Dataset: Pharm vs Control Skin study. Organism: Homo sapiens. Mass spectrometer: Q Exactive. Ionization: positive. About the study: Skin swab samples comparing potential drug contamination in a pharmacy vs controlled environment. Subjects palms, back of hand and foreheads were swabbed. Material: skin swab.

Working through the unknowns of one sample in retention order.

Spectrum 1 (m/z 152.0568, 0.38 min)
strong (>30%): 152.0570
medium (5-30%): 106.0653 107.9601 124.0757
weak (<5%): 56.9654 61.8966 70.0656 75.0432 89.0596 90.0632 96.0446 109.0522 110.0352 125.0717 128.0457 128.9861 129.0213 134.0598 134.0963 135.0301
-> Composition C5H6N5O+; not identified further.

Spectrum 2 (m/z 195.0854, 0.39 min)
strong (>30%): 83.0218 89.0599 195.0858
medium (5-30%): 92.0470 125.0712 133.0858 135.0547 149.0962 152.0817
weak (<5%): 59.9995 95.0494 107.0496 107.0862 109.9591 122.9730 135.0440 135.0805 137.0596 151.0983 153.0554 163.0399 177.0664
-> Ion C6H12N4NaO2+, likely [M+Na]+ of C6H12N4O2; structure open.
Structure candidates for C6H12N4O2 [M+Na]+, most likely first: NC(=O)NC1CCCN1C(N)=O (in silico): 16%; Crotonylidene diurea, CC1CC(NC(N)=O)NC(=O)N1: 10%; other: 74%
Peak assignments: 195.0858: C6H12N4NaO2+ (precursor); 125.0712: C6H9N2O+; 92.0470: C4H7NNa+; 89.0599: C4H9O2+

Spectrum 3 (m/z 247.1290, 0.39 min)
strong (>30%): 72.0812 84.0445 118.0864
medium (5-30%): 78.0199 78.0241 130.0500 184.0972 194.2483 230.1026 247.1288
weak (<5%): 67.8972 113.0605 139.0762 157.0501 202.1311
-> Tentatively gamma-glutamylvaline, CC(C)C(NC(=O)CCC(N)C(=O)O)C(=O)O (C10H18N2O5, [M+H]+).
Structure candidates for C10H18N2O5 [M+H]+, most likely first: gamma-glutamylvaline, CC(C)C(NC(=O)CCC(N)C(=O)O)C(=O)O: 70%; 2-amino-5-[[(1S)-1-carboxybutyl]amino]-5-oxopentanoic acid, CCCC(NC(=O)CCC(N)C(=O)O)C(=O)O: 4%; other: 26%
Peak assignments: 247.1288: C10H19N2O5+ (precursor); 230.1026: C10H16NO5+; 184.0972: C9H14NO3+; 157.0501: C7H9O4+; 139.0762: C8H11O2+; 130.0500: C5H8NO3+; 118.0864: C5H12NO2+; 113.0605: C6H9O2+; 84.0445: C4H6NO+; 72.0812: C4H10N+

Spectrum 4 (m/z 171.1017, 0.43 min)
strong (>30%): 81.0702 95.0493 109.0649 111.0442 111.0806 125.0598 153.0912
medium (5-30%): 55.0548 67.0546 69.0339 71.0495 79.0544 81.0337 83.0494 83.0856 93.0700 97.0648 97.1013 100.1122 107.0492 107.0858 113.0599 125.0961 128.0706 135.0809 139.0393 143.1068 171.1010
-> Ion C9H15O3+, likely [M+H]+ of C9H14O3; structure open.
Peak assignments: 171.1010: C9H15O3+ (precursor); 153.0912: C9H13O2+; 143.1068: C8H15O2+; 135.0809: C9H11O+; 125.0961: C8H13O+; 125.0598: C7H9O2+; 113.0599: C6H9O2+; 111.0806: C7H11O+; 111.0442: C6H7O2+; 109.0649: C7H9O+; 107.0858: C8H11+; 107.0492: C7H7O+; 97.1013: C7H13+; 97.0648: C6H9O+; 95.0493: C6H7O+; 93.0700: C7H9+; 83.0856: C6H11+; 83.0494: C5H7O+; 81.0702: C6H9+; 81.0337: C5H5O+; 79.0544: C6H7+; 71.0495: C4H7O+; 69.0339: C4H5O+; 67.0546: C5H7+; 55.0548: C4H7+

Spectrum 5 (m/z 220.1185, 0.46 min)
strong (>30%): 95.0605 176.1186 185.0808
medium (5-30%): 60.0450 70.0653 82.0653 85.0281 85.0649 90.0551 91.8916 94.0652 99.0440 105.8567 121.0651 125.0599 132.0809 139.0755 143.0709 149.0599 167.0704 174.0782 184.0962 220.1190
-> Ion formula probably C9H18NO5+. This scan alone may not settle the call.
Peak assignments: 220.1190: C9H18NO5+ (precursor); 185.0808: C9H13O4+; 184.0962: C9H14NO3+; 167.0704: C9H11O3+; 149.0599: C9H9O2+; 143.0709: C7H11O3+; 139.0755: C8H11O2+; 125.0599: C7H9O2+; 121.0651: C8H9O+; 99.0440: C5H7O2+; 85.0649: C5H9O+; 85.0281: C4H5O2+

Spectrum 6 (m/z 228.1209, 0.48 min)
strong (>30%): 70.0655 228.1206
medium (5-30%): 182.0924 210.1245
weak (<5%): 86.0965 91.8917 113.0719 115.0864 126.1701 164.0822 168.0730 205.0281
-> Likely Dexpanthenol, CC(C)(CO)C(O)C(=O)NCCCO (C9H19NO4, [M+Na]+). Class: Fatty Acyls. Another ion of the same compound would help confirm this.
Peak assignments: 228.1206: C9H19NNaO4+ (precursor); 86.0965: C5H12N+; 70.0655: C4H8N+

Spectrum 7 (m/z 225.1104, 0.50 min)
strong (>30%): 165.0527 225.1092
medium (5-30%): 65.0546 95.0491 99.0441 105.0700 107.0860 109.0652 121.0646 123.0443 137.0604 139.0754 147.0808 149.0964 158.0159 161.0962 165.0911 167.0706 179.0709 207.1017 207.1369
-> Small ions: 167.0706 C9H11O3+, 123.0443 C7H7O2+, 121.0646 C8H9O+, 105.0700 C8H9+, 99.0441 C5H7O2+, 95.0491 C6H7O+. Ranked ion formulas (unconfirmed): C10H18NaO4+, score 0.09. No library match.

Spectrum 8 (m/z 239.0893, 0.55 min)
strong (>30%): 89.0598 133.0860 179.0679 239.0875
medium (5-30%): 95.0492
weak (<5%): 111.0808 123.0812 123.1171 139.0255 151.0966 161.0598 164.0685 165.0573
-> Mass differences fit C2H4O2 to 179.0679. Small ions: 133.0860 C6H13O3+, 95.0492 C6H7O+, 89.0598 C4H9O2+. Ranked ion formulas (unconfirmed): C10H16NaO5+, score 0.22. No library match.

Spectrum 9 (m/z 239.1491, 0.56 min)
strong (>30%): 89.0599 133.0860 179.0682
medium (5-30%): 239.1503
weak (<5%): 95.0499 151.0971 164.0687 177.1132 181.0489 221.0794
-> Likely pentaethylene glycol, OCCOCCOCCOCCOCCO (C10H22O6, [M+H]+). Class: Organooxygen compounds.
Structure candidates for C10H22O6 [M+H]+, most likely first: pentaethylene glycol, OCCOCCOCCOCCOCCO: 87%; other: 13%
Peak assignments: 239.1503: C10H23O6+ (precursor); 133.0860: C6H13O3+ (piece *CCOCCOCCO); 89.0599: C4H9O2+ (piece *CCOCCO)

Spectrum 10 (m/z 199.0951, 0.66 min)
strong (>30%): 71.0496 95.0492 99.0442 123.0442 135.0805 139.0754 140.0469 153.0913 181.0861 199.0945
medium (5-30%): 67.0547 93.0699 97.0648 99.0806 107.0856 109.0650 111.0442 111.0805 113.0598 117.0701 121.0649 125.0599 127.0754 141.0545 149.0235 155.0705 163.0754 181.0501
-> Small ions: 155.0705 C8H11O3+, 153.0913 C9H13O2+, 141.0545 C7H9O3+, 135.0805 C9H11O+, 127.0754 C7H11O2+, 125.0599 C7H9O2+, 123.0442 C7H7O2+, 121.0649 C8H9O+, 113.0598 C6H9O2+, 111.0805 C7H11O+, 111.0442 C6H7O2+, 109.0650 C7H9O+, 107.0856 C8H11+, 99.0806 C6H11O+, 99.0442 C5H7O2+, 97.0648 C6H9O+, 95.0492 C6H7O+, 93.0699 C7H9+, 71.0496 C4H7O+, 67.0547 C5H7+. Formula: undetermined. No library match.

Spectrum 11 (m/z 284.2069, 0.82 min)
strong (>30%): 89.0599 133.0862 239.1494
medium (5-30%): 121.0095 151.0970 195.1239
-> Tentatively 3,6,9,12,15-Pentaoxaheptadecan-1-ol, CCOCCOCCOCCOCCOCCO (C12H26O6, [M+NH4]+).
Structure candidates for C12H26O6 [M+NH4]+, most likely first: 3,6,9,12,15-Pentaoxaheptadecan-1-ol, CCOCCOCCOCCOCCOCCO: 54%; other: 46%
Peak assignments: 239.1494: C10H23O6+; 195.1239: C8H19O5+; 151.0970: C6H15O4+; 133.0862: C6H13O3+; 89.0599: C4H9O2+

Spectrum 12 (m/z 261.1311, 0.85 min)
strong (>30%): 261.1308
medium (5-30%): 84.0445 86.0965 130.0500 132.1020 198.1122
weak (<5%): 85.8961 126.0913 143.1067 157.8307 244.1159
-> Small ions: 132.1020 C6H14NO2+, 126.0913 C7H12NO+, 86.0965 C5H12N+, 84.0445 C4H6NO+. Formula: undetermined. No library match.

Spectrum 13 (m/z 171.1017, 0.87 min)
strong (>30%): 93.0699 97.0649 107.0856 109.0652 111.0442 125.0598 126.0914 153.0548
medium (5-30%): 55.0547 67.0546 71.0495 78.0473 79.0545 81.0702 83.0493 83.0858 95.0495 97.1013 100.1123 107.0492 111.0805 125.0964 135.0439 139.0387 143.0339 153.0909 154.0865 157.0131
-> Ion C9H15O3+, likely [M+H]+ of C9H14O3; structure open.
Peak assignments: 153.0909: C9H13O2+; 125.0964: C8H13O+; 125.0598: C7H9O2+; 111.0805: C7H11O+; 111.0442: C6H7O2+; 109.0652: C7H9O+; 107.0856: C8H11+; 107.0492: C7H7O+; 97.1013: C7H13+; 97.0649: C6H9O+; 95.0495: C6H7O+; 93.0699: C7H9+; 83.0858: C6H11+; 83.0493: C5H7O+; 81.0702: C6H9+; 79.0545: C6H7+; 78.0473: C6H6+•; 71.0495: C4H7O+; 67.0546: C5H7+; 55.0547: C4H7+

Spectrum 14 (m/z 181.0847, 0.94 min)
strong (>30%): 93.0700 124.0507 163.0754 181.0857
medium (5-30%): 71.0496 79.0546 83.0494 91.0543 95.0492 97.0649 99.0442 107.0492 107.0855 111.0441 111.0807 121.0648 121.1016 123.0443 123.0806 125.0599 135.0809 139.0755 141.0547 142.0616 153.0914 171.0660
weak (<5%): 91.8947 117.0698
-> Ion formula probably C10H13O3+.
Peak assignments: 181.0857: C10H13O3+ (precursor); 163.0754: C10H11O2+; 153.0914: C9H13O2+; 141.0547: C7H9O3+; 139.0755: C8H11O2+; 135.0809: C9H11O+; 125.0599: C7H9O2+; 123.0806: C8H11O+; 123.0443: C7H7O2+; 121.0648: C8H9O+; 117.0698: C9H9+; 111.0807: C7H11O+; 111.0441: C6H7O2+; 107.0855: C8H11+; 107.0492: C7H7O+; 99.0442: C5H7O2+; 97.0649: C6H9O+; 95.0492: C6H7O+; 93.0700: C7H9+; 91.0543: C7H7+; 83.0494: C5H7O+; 79.0546: C6H7+; 71.0496: C4H7O+

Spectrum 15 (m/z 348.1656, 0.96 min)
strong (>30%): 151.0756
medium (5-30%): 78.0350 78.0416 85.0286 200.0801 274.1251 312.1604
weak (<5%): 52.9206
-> Ion formula probably C15H26NO8+. This scan alone may not settle the call.
Structure candidates for C15H22O8 [M+NH4]+, most likely first: 1-(p-Hydroxyphenyl)propylene glycol 4'-glucoside, CC(O)C(O)c1ccc(OC2OC(CO)C(O)C(O)C2O)cc1: 13%; COc1cccc(OC2OC(CO)C(O)C(O)C2O)c1C(C)O: 3%; other: 84%
Peak assignments: 151.0756: C9H11O2+; 85.0286: C4H5O2+

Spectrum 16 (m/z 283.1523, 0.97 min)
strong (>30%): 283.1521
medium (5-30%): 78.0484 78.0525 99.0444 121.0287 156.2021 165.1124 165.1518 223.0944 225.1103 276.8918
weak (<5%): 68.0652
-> Ion formula probably C13H24NaO5+. This scan alone may not settle the call.
Peak assignments: 283.1521: C13H24NaO5+ (precursor); 225.1103: C10H18NaO4+; 223.0944: C10H16NaO4+; 165.1124: C7H17O4+; 121.0287: C7H5O2+; 99.0444: C5H7O2+

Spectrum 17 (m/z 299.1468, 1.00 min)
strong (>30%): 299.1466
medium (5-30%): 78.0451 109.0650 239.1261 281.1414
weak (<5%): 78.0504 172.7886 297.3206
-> Ion formula probably C13H24NaO6+. This scan alone may not settle the call.

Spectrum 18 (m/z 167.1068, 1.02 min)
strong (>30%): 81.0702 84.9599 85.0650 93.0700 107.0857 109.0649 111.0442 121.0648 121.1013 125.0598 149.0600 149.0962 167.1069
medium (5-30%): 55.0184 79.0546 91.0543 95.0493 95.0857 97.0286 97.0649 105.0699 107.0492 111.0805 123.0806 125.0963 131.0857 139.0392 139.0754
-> Ion C10H15O2+, likely [M+H]+ of C10H14O2; structure open.
Peak assignments: 167.1069: C10H15O2+ (precursor); 149.0962: C10H13O+; 139.0754: C8H11O2+; 131.0857: C10H11+; 125.0963: C8H13O+; 125.0598: C7H9O2+; 123.0806: C8H11O+; 121.1013: C9H13+; 121.0648: C8H9O+; 111.0805: C7H11O+; 111.0442: C6H7O2+; 109.0649: C7H9O+; 107.0857: C8H11+; 107.0492: C7H7O+; 105.0699: C8H9+; 97.0649: C6H9O+; 97.0286: C5H5O2+; 95.0857: C7H11+; 95.0493: C6H7O+; 93.0700: C7H9+; 91.0543: C7H7+; 85.0650: C5H9O+; 81.0702: C6H9+; 79.0546: C6H7+; 55.0184: C3H3O+

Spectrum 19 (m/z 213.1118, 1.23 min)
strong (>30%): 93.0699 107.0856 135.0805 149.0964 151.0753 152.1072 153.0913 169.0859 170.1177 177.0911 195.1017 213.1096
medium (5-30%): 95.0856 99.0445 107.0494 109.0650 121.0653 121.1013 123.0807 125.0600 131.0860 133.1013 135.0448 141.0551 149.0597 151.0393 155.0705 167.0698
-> Composition C11H17O4+; not identified further.
Peak assignments: 195.1017: C11H15O3+; 177.0911: C11H13O2+; 169.0859: C9H13O3+; 167.0698: C9H11O3+; 155.0705: C8H11O3+; 153.0913: C9H13O2+; 151.0753: C9H11O2+; 151.0393: C8H7O3+; 149.0964: C10H13O+; 149.0597: C9H9O2+; 141.0551: C7H9O3+; 135.0805: C9H11O+; 135.0448: C8H7O2+; 133.1013: C10H13+; 131.0860: C10H11+; 125.0600: C7H9O2+; 123.0807: C8H11O+; 121.1013: C9H13+; 121.0653: C8H9O+; 109.0650: C7H9O+; 107.0856: C8H11+; 107.0494: C7H7O+; 99.0445: C5H7O2+; 95.0856: C7H11+; 93.0699: C7H9+
